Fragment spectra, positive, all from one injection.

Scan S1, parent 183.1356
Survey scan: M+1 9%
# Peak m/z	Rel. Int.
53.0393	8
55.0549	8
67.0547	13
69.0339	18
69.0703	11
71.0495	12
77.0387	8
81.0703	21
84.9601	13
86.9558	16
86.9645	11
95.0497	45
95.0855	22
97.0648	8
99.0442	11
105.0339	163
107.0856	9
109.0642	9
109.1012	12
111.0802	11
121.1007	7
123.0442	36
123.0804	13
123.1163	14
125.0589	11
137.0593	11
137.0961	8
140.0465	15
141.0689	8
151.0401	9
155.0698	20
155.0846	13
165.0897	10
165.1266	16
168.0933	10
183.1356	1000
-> By mass alone: 123.1163 C9H15+, 109.1012 C8H13+, 107.0856 C8H11+. No formula scored well. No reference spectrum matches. Retention time: 375 s. CE 40.

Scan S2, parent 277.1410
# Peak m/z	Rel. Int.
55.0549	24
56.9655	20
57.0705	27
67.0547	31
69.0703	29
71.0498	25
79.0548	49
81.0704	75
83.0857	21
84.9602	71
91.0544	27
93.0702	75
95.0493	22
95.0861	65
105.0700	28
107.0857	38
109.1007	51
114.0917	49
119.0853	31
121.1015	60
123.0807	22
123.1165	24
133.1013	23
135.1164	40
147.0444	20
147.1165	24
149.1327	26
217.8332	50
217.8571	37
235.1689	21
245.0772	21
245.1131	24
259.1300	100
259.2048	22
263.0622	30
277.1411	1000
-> Precursor loses H2O to 259.1300. Likely formula C14H22O4 ([M+Na]+, ion C14H22NaO4+). Estimated probability 0.89. The spectrum may be mixed. Retention time: 375 s. CE 40.

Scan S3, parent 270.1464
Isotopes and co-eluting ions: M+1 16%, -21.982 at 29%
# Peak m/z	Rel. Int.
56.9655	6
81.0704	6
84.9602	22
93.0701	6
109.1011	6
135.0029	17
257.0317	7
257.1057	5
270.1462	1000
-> By mass alone: 109.1011 C8H13+, 93.0701 C7H9+, 81.0704 C6H9+. No formula scored well. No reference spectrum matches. Retention time: 375 s. CE 40.

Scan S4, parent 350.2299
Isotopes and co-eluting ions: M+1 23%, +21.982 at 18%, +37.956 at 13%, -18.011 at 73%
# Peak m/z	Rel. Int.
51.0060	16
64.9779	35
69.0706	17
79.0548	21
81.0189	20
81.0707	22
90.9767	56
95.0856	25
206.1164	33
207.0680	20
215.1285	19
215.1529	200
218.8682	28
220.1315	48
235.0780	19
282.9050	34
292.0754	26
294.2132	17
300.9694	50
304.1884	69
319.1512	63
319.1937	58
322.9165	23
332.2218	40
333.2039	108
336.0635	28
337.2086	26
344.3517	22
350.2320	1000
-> Precursor loses NH3 to 333.2039, C2H6O to 304.1884. Ion formula probably C18H33NNaO4+. This ion alone may not settle the call. Estimated probability 0.72. Retention time: 376 s. CE 40.

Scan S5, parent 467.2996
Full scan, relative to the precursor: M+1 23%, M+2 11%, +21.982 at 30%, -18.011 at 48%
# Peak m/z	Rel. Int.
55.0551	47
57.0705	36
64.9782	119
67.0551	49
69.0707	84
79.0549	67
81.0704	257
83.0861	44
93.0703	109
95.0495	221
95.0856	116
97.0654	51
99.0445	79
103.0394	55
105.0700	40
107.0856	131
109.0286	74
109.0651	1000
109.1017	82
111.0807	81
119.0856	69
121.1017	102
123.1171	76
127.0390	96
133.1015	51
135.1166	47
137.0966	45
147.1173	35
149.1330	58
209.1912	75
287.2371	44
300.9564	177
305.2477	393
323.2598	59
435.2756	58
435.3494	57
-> Precursor loses C6H10O5 to 305.2477. By mass alone: 109.0651 C7H9O+, 107.0856 C8H11+, 95.0856 C7H11+, 95.0495 C6H7O+, 81.0704 C6H9+. Ranked ion formulas (unconfirmed): C26H43O7+, score 0.82. Top candidate: [M+H]+ of C26H42O7. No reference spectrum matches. Retention time: 376 s. CE 40.

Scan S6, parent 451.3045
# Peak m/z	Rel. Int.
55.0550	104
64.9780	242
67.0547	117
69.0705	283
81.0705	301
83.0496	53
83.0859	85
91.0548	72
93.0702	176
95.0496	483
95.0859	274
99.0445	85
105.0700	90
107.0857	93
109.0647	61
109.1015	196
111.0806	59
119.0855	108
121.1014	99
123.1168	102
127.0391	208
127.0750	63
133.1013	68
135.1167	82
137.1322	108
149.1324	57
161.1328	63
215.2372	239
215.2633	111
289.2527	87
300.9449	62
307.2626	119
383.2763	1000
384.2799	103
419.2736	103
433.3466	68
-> By mass alone: 109.1015 C8H13+, 95.0859 C7H11+, 95.0496 C6H7O+, 81.0705 C6H9+, 69.0705 C5H9+. No formula scored well. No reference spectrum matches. The spectrum may be mixed. Retention time: 376 s. CE 40.

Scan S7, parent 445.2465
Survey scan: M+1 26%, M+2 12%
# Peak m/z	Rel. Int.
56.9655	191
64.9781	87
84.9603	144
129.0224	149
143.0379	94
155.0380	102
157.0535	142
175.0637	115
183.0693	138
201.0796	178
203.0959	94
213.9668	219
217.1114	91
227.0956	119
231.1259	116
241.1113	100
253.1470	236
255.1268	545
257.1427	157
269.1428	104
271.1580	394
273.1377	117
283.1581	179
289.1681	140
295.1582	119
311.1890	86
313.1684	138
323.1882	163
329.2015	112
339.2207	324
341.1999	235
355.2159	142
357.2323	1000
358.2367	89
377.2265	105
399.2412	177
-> Precursor loses CH2O2 to 399.2412. Ranked ion formulas (unconfirmed): C21H38N2O6P+, score 0.15. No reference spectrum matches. Retention time: 376 s. CE 40.

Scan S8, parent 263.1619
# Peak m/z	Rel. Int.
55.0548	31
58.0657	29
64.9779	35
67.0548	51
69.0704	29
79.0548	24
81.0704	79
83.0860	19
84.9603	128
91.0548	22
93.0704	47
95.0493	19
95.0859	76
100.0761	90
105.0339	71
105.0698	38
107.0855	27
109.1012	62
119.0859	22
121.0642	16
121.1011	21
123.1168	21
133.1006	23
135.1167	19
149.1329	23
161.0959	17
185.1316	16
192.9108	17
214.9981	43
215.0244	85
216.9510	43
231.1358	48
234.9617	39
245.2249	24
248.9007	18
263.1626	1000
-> Precursor loses CH4O to 231.1358. Ion formula probably C14H24NaO3+. Estimated probability 0.81. The spectrum may be mixed. Retention time: 375 s. CE 40.

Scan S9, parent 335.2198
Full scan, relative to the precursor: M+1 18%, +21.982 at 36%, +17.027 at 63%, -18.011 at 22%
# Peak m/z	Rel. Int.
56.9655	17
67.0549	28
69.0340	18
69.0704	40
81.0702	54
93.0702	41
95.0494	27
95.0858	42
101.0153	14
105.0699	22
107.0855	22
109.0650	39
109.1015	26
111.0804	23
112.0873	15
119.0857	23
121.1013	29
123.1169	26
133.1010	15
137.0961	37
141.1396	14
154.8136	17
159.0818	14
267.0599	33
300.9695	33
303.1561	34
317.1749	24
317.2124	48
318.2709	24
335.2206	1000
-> Ion formula probably C20H31O4+. A better scan would help confirm this. Estimated probability 0.84. Retention time: 375 s. CE 40.

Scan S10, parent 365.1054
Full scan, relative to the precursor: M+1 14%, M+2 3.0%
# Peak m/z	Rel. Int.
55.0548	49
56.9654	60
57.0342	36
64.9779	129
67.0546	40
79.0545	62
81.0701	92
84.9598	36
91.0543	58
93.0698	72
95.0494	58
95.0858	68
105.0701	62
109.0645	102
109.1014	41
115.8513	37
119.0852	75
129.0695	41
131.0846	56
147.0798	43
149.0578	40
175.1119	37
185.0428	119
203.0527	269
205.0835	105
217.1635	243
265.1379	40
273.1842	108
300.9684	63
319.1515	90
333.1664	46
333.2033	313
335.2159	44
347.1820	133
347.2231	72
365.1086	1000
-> Precursor loses C6H10O5 to 203.0527, C6H12O6 to 185.0428. Ion formula probably C12H22NaO11+. A better scan would help confirm this. Estimated probability 0.84. Retention time: 375 s. CE 40.

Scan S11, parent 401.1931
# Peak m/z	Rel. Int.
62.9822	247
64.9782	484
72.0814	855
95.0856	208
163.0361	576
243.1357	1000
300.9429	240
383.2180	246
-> By mass alone: 95.0856 C7H11+, 72.0814 C4H10N+. No formula scored well. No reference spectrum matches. The spectrum may be mixed. Retention time: 376 s. CE 40.

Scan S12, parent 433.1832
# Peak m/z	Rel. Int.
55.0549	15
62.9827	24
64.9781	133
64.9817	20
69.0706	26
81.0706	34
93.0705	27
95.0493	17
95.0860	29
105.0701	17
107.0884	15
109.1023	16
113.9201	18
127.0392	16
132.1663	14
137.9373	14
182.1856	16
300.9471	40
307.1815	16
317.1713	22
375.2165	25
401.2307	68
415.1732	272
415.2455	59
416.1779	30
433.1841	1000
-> Precursor loses H2O to 415.1732. Likely formula C21H30O8 ([M+Na]+, ion C21H30NaO8+). Estimated probability 0.85. The spectrum may be mixed. Retention time: 375 s. CE 40.

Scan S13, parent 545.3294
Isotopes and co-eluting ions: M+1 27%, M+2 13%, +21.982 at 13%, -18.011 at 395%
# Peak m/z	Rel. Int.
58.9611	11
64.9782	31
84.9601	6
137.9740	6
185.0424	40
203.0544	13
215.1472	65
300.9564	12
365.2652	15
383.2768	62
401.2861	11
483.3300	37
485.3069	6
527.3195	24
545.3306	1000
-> Precursor loses H2O to 527.3195, C6H10O5 to 383.2768, C6H12O6 to 365.2652. Ion formula probably C26H50NaO10+. This ion alone may not settle the call. Estimated probability 0.66. Retention time: 375 s. CE 40.

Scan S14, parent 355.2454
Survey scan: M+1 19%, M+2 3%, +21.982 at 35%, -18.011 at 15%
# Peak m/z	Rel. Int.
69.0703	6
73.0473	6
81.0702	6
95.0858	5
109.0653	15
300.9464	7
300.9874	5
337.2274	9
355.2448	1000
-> Ion formula probably C18H36NaO5+. A better scan would help confirm this. Estimated probability 0.79. Retention time: 376 s. CE 40.

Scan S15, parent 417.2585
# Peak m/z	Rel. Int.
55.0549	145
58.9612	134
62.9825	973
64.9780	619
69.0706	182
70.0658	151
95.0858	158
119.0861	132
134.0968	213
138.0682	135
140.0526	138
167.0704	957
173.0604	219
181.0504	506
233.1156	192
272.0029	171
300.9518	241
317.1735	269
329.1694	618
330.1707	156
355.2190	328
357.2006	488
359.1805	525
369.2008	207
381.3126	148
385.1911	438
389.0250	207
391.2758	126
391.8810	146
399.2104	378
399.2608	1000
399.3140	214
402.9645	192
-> By mass alone: 134.0968 C9H12N+, 95.0858 C7H11+, 70.0658 C4H8N+, 69.0706 C5H9+, 55.0549 C4H7+. No formula scored well. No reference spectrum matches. The spectrum may be mixed. Retention time: 374 s. CE 40.

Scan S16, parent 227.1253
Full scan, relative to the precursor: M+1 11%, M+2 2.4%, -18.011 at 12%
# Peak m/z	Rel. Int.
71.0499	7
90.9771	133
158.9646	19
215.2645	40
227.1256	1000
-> Ion formula probably C10H20NaO4+. This ion alone may not settle the call. Retention time: 375 s. CE 40.

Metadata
Organism or sample type: Triticum aestivum
Acquired on: Thermo Q Exactive HF-X Orbitrap
Extract: 80% methanol
Material: grain
Method: positive polarity, C18
Strain: Zhengmai 7698
This injection: cultivar: ZM7698; sample source: wheat grains
Data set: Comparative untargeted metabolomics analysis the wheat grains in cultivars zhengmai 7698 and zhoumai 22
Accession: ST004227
